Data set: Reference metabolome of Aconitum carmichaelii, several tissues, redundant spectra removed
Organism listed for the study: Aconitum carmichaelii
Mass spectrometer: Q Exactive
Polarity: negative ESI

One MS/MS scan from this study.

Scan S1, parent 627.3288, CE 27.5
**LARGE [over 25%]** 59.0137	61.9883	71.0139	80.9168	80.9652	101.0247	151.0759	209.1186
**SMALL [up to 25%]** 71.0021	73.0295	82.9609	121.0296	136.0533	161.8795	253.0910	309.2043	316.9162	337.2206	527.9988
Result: Low-mass fragments fit 101.0247 C4H5O3-, 73.0295 C3H5O2-, 71.0139 C3H3O2-, 59.0137 C2H3O2-. No formula scored well. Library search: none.
